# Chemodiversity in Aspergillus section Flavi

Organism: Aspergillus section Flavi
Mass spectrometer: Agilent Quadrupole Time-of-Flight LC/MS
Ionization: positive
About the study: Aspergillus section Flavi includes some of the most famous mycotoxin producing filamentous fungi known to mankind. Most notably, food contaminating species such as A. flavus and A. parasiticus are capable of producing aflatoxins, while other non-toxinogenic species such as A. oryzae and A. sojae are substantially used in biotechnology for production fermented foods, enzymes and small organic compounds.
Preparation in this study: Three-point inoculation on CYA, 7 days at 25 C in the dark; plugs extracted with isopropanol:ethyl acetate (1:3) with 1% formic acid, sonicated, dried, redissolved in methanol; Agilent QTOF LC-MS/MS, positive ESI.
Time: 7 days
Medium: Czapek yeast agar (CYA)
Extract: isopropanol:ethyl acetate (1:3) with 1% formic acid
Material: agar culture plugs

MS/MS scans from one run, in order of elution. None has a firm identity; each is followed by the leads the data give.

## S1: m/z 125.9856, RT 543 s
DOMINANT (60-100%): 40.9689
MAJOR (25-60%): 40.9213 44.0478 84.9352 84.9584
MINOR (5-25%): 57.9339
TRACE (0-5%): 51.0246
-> Reads as inorganic or metal-containing ion. Confidence 0.80.

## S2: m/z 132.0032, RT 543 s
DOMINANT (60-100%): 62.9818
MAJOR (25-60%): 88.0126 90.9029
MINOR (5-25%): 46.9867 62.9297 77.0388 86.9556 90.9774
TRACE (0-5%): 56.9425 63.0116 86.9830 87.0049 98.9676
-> Reads as inorganic or metal-containing ion. Confidence 0.80.

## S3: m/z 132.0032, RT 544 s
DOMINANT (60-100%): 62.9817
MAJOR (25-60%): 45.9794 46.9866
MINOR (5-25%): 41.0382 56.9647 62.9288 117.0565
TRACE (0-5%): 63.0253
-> Reads as inorganic or metal-containing ion. Confidence 0.80.

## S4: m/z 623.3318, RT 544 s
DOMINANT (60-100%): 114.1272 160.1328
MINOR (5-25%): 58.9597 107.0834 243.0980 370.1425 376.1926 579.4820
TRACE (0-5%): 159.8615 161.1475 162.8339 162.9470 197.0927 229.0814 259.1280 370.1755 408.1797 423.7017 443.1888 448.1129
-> Low-mass fragments fit 160.1328 C8H18NO2+, 114.1272 C7H16N+. No confident formula. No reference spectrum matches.

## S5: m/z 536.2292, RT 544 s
DOMINANT (60-100%): 241.1335 [C15H17N2O+]
MAJOR (25-60%): 405.1349
MINOR (5-25%): 86.0961 [C5H12N+] 213.1386 [C14H17N2+] 290.0919 [C17H12N3O2+] 423.1445 [C25H19N4O3+] 518.2188 [C31H28N5O3+ loss of H2O]
TRACE (0-5%): 241.2104 242.1358 362.1264
-> [M+H]+ of C31H29N5O4; a weak lead is Asperlicin, CC(C)CC1NC2N(C1=O)c1ccccc1C2(O)CC1NC(=O)c2ccccc2-n2c1nc1ccccc1c2=O or something close to it. Class: Pyrimidodiazepines. Confidence 0.69.
Structure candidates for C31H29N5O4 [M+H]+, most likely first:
Asperlicin, CC(C)CC1NC2N(C1=O)c1ccccc1C2(O)CC1NC(=O)c2ccccc2-n2c1nc1ccccc1c2=O, p=0.69
CC(C)CC1NC2(O)C(CC3NC(=O)c4ccccc4-n4c3nc3ccccc3c4=O)c3ccccc3N2C1=O, p=0.04
none of these, p=0.27

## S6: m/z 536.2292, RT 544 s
DOMINANT (60-100%): 213.1384 [C14H17N2+]
MAJOR (25-60%): 157.0755 [C10H9N2+] 241.1335 [C15H17N2O+]
MINOR (5-25%): 86.0959 [C5H12N+] 249.0661 [C15H9N2O2+] 288.0756 [C17H10N3O2+] 362.1292 405.1341 [C25H17N4O2+]
TRACE (0-5%): 43.0533 44.0494 130.0647 132.0433 145.0759 158.0594 169.0747 170.0835 171.0912 175.0860 181.0890 183.0923 196.1121 [C14H14N+] 213.2119 214.1405 261.0650 263.0806 264.0759 290.0906 330.0871 387.1275 388.1270
-> [M+H]+ of C31H29N5O4; a weak lead is Asperlicin, CC(C)CC1NC2N(C1=O)c1ccccc1C2(O)CC1NC(=O)c2ccccc2-n2c1nc1ccccc1c2=O or something close to it. A better scan would help confirm this. Confidence 0.63.
Structure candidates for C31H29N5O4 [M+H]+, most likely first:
Asperlicin, CC(C)CC1NC2N(C1=O)c1ccccc1C2(O)CC1NC(=O)c2ccccc2-n2c1nc1ccccc1c2=O, p=0.63
CC(C)CC1NC2(O)C(CC3NC(=O)c4ccccc4-n4c3nc3ccccc3c4=O)c3ccccc3N2C1=O, p=0.03
none of these, p=0.34

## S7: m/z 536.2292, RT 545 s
DOMINANT (60-100%): 518.2185 [C31H28N5O3+ loss of H2O] 536.2282 [C31H30N5O4+ (precursor)]
MAJOR (25-60%): 241.1334 [C15H17N2O+]
MINOR (5-25%): 290.0938 405.1340 [C25H17N4O2+] 423.1453
TRACE (0-5%): 213.1362 247.0877 278.0926 362.1283 518.3355 518.9689
-> [M+H]+ of C31H29N5O4; a weak lead is Asperlicin, CC(C)CC1NC2N(C1=O)c1ccccc1C2(O)CC1NC(=O)c2ccccc2-n2c1nc1ccccc1c2=O or something close to it. Confidence 0.68.
Structure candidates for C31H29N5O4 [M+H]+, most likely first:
Asperlicin, CC(C)CC1NC2N(C1=O)c1ccccc1C2(O)CC1NC(=O)c2ccccc2-n2c1nc1ccccc1c2=O, p=0.68
none of these, p=0.32

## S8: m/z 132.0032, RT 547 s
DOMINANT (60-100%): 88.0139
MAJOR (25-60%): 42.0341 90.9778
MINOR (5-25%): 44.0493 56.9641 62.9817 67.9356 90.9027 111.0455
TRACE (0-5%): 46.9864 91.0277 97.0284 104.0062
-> Reads as inorganic or metal-containing ion. A better scan would help confirm this. Confidence 0.78.
